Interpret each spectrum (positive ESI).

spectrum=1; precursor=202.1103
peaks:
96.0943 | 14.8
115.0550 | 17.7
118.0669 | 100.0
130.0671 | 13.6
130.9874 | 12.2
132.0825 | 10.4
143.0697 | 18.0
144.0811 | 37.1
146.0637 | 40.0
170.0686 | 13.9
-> Ion formula probably C9H16NO4+. A better scan would help confirm this. Estimated probability 0.72. tR 1.6 min.
Assigned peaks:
  118.0669 C8H8N+ (CH8O4 lost)
  130.0671 C9H8N+ (H8O4 lost)

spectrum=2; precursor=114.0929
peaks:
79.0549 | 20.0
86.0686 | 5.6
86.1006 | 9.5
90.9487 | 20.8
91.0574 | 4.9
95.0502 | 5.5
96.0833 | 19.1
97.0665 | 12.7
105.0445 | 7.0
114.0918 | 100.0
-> Ion formula C6H12NO+; adduct and structure open. A better scan would help confirm this. tR 1.6 min.

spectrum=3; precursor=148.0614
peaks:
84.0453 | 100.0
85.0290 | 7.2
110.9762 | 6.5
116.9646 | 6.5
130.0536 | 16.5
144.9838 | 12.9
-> [M+H]+ of C5H9NO4; best candidate, uncertain: glutamic acid, NC(CCC(=O)O)C(=O)O. Likely class: Carboxylic acids and derivatives. A better scan would help confirm this. Estimated probability 0.63. tR 1.7 min.
Possible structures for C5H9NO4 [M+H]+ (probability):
  glutamic acid, NC(CCC(=O)O)C(=O)O 63%
  4-amino-4-(dioxiran-3-yl)butanoic acid, NC(CCC(=O)O)C1OO1 3%
  something else 34%
Assigned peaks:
  84.0453 C4H6NO+ (CH2O2 + H2O lost)
  85.0290 C4H5O2+ (CH5NO2 lost)

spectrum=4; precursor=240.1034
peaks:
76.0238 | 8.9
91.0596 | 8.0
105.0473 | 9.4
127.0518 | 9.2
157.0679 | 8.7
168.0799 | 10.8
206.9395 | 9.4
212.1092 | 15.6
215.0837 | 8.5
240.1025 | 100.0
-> Ion formula probably C15H14NO2+. A better scan would help confirm this. tR 1.1 min.

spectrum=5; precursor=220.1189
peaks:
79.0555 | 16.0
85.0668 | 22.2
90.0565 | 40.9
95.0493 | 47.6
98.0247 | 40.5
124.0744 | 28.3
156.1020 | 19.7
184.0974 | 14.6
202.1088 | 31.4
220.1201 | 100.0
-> [M+H]+ of C9H17NO5; best candidate, uncertain: pantothenic acid, CC(C)(CO)C(O)C(=O)NCCC(=O)O. Estimated probability 0.56. tR 1.5 min.
Possible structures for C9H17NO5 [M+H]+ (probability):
  pantothenic acid, CC(C)(CO)C(O)C(=O)NCCC(=O)O 56%
  2-[(2,4-dihydroxy-3,3-dimethylbutanoyl)amino]propanoic acid, CC(NC(=O)C(O)C(C)(C)CO)C(=O)O 5%
  3-[(2,4-dihydroxy-4-methylpentanoyl)amino]propanoic acid, CC(C)(O)CC(O)C(=O)NCCC(=O)O 4%
  something else 35%
Assigned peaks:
  79.0555 C6H7+ (C3H11NO5 lost)
  85.0668 C5H9O+ (C4H9NO4 lost)
  90.0565 C3H8NO2+ (C6H10O3 lost)
  95.0493 C6H7O+ (C3H11NO4 lost)
  98.0247 C4H4NO2+ (C5H14O3 lost)
  156.1020 C8H14NO2+ (CH2O2 + H2O lost)
  184.0974 C9H14NO3+ (2 H2O lost)
  202.1088 C9H16NO4+ (H2O lost)
  220.1201 precursor

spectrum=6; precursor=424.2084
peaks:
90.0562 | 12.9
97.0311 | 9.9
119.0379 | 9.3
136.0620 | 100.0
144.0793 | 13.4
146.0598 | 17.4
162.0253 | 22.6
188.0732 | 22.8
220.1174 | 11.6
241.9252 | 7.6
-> Small ions: 97.0311 C5H5O2+, 90.0562 C3H8NO2+. No formula scored well. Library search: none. tR 1.6 min.

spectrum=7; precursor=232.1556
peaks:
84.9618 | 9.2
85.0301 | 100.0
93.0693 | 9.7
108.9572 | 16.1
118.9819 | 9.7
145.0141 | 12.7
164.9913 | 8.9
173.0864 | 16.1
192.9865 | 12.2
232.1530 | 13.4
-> Ion formula probably C11H22NO4+. Estimated probability 0.80. tR 1.4 min.
Assigned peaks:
  85.0301 C4H5O2+ (C7H17NO2 lost)
  93.0693 C7H9+ (C4H13NO4 lost)

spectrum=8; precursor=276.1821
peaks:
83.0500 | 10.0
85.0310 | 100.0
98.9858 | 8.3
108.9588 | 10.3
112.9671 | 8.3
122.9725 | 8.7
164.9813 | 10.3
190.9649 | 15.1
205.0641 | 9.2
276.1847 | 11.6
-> Ion formula probably C13H26NO5+. Estimated probability 0.53. tR 1.4 min.
Assigned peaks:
  83.0500 C5H7O+ (C8H19NO4 lost)
  85.0310 C4H5O2+ (C9H21NO3 lost)
  276.1847 precursor

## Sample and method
Species: Mus musculus
Instrument: maXis
Health: uninfected control
Material: heart tissue
Study: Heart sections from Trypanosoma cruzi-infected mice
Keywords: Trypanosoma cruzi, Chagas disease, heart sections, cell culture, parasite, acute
